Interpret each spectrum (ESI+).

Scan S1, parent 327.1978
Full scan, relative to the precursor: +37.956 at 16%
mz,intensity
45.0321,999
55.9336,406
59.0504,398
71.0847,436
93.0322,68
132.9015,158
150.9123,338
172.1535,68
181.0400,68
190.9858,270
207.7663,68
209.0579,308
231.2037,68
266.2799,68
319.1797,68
Fragments with one fitting formula: 71.0847 C5H11+, 59.0504 C3H7O+, 45.0321 C2H5O+. Eluted at 27.8 min. Collision energy 20.

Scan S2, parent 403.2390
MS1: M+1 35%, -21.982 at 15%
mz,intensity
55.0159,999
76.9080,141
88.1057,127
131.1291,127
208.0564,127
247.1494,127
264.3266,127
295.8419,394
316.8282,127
Fragments with one fitting formula: 131.1291 C5H15N4+, 55.0159 C3H3O+. Eluted at 27.8 min. Collision energy 20.

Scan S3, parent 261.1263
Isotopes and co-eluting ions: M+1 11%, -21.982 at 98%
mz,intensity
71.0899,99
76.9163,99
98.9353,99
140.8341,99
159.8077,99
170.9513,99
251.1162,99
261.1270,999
Best ion formula, uncertain: C10H22NaO6+. Another ion of the same compound would help confirm this. Eluted at 27.8 min. Collision energy 20.

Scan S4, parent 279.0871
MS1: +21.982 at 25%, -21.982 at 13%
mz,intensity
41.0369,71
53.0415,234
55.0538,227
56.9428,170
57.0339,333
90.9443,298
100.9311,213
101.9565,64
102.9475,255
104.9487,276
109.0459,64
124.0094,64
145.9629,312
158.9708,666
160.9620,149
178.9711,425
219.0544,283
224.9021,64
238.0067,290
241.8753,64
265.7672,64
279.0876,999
Fragments with one fitting formula: 57.0339 C3H5O+, 55.0538 C4H7+, 41.0369 C3H5+. Eluted at 27.8 min. Collision energy 20.

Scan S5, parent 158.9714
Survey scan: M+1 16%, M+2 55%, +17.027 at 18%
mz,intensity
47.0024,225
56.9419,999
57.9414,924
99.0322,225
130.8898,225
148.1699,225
Reads as inorganic or metal-containing ion. (p = 0.65). Eluted at 27.8 min. Collision energy 20.

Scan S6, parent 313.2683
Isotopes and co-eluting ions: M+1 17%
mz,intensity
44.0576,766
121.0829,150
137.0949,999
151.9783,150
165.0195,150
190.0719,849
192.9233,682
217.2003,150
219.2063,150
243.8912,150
Best ion formula, uncertain: C19H37O3+. This scan alone may not settle the call. Some main peaks are unassigned, so the spectrum may be mixed. Eluted at 27.8 min. Collision energy 20.

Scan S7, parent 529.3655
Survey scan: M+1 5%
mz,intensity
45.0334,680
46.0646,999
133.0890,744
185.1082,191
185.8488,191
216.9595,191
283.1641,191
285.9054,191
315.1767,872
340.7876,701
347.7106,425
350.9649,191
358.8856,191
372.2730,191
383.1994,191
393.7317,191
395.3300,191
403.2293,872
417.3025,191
Fragments with one fitting formula: 46.0646 C2H8N+, 45.0334 C2H5O+. Eluted at 27.8 min. Collision energy 20.

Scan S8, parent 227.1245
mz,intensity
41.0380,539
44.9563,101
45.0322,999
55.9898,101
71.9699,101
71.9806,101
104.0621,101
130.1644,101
Fragments with one fitting formula: 45.0322 C2H5O+, 41.0380 C3H5+. Ranked ion formulas (unconfirmed): C12H19O4+ 0.15. Eluted at 27.8 min. Collision energy 20.

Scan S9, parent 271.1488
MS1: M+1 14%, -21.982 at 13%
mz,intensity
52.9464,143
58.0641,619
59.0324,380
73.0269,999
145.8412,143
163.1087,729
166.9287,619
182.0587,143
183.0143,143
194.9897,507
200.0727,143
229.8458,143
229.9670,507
Fragments with one fitting formula: 73.0269 C3H5O2+, 58.0641 C3H8N+. Eluted at 27.8 min. Collision energy 20.

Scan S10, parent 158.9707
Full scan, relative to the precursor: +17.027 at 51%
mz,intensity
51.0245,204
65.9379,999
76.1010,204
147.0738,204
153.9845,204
Reads as inorganic or metal-containing ion. This scan alone may not settle the call. (p = 0.68). Eluted at 27.8 min. Collision energy 20.

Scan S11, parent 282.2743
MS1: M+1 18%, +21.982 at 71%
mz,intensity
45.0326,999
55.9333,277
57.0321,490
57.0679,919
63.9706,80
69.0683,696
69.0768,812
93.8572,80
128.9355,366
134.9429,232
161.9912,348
Ion formula C18H36NO+; adduct and structure open. This scan alone may not settle the call. (p = 0.95). Eluted at 27.8 min. Collision energy 20.
Annotated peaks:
69.0683 C5H9+
57.0679 C4H9+
57.0321 C3H5O+
45.0326 C2H5O+

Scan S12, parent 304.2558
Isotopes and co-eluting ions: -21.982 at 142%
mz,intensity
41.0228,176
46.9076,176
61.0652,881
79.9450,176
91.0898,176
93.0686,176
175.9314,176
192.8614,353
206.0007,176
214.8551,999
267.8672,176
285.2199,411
Best ion formula, uncertain: C18H35NNaO+. Another ion of the same compound would help confirm this. Some main peaks are unassigned, so the spectrum may be mixed. Eluted at 27.8 min. Collision energy 20.

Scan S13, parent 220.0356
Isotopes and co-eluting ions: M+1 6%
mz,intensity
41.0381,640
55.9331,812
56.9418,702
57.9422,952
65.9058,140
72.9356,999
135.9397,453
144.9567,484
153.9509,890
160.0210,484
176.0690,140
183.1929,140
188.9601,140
Reads as inorganic or metal-containing ion. (p = 0.65). Eluted at 27.8 min. Collision energy 20.

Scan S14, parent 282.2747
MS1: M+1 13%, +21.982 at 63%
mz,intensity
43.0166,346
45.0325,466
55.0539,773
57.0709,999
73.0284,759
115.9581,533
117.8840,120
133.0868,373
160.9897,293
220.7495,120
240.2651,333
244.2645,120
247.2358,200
Best ion formula, uncertain: C18H36NO+. This scan alone may not settle the call. (p = 0.89). Eluted at 27.8 min. Collision energy 20.
Annotated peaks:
244.2645 C15H34NO+ (C3H2 lost)
240.2651 C16H34N+ (C2H2O lost)
57.0709 C4H9+
55.0539 C4H7+
45.0325 C2H5O+
43.0166 C2H3O+

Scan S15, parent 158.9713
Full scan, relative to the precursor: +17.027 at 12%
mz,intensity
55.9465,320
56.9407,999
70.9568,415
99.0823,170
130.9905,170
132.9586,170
Probably not a sample metabolite as such: iron adduct ion, FeC4H7O3+. This scan alone may not settle the call. (p = 0.90). Eluted at 27.8 min. Collision energy 20.

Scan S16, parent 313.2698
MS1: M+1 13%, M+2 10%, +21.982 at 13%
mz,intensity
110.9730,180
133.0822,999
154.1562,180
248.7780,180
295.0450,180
Ion formula C19H37O3+; adduct and structure open. This scan alone may not settle the call. Some main peaks are unassigned, so the spectrum may be mixed. Eluted at 27.8 min. Collision energy 20.

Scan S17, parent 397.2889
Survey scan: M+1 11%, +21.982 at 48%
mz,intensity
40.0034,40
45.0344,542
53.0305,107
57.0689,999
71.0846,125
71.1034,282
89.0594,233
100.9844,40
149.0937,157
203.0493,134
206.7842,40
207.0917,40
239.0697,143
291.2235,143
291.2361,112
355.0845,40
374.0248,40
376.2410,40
Fragments with one fitting formula: 89.0594 C4H9O2+, 71.0846 C5H11+, 57.0689 C4H9+, 45.0344 C2H5O+. Possible markers: 89.0594 (polyethylene glycol unit). Eluted at 27.8 min. Collision energy 20.

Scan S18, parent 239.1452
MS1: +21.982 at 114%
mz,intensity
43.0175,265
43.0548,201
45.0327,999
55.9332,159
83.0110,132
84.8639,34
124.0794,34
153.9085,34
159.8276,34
C10H23O6+; most likely C10H22O6 as [M+H]+. No structure assigned. This scan alone may not settle the call. (p = 0.89). Eluted at 27.8 min. Collision energy 20.
Annotated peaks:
83.0110 C4H3O2+
45.0327 C2H5O+
43.0548 C3H7+
43.0175 C2H3O+
Chance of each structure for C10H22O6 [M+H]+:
pentaethylene glycol, OCCOCCOCCOCCOCCO, p=42%
none of these, p=58%

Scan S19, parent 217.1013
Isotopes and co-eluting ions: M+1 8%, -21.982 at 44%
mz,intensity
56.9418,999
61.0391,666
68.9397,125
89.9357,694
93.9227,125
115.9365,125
Reads as inorganic or metal-containing ion. This scan alone may not settle the call. (p = 0.77). Eluted at 27.8 min. Collision energy 20.

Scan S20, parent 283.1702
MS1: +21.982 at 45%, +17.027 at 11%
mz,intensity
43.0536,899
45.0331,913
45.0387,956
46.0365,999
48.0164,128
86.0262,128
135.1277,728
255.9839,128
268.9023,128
Fragments with one fitting formula: 45.0331 C2H5O+, 43.0536 C3H7+. Eluted at 27.8 min. Collision energy 20.

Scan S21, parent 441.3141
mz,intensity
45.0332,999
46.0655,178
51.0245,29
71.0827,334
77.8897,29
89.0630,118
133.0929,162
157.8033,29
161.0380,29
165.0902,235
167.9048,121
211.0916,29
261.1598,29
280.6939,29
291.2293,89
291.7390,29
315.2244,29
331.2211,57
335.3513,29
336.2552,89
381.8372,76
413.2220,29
Fragments with one fitting formula: 46.0655 C2H8N+, 45.0332 C2H5O+. Eluted at 27.8 min. Collision energy 20.

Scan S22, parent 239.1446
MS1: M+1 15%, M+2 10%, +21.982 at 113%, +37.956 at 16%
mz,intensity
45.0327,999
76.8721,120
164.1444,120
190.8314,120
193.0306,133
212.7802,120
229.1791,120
Tentatively pentaethylene glycol, OCCOCCOCCOCCOCCO (C10H22O6, [M+H]+). This scan alone may not settle the call. (p = 0.59). Eluted at 27.8 min. Collision energy 20.
Annotated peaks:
45.0327 C2H5O+
Chance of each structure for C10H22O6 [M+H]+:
pentaethylene glycol, OCCOCCOCCOCCOCCO, p=59%
none of these, p=41%

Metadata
Source: Homo sapiens
Mass spectrometer: Bruker TIMS tof MS
Study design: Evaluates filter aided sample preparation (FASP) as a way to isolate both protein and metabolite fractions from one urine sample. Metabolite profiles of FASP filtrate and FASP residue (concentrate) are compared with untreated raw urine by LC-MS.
Sample metadata: material: urine; extract: FASP filtrate; factor: Metabolite peak Area; sample source: Urine
Title: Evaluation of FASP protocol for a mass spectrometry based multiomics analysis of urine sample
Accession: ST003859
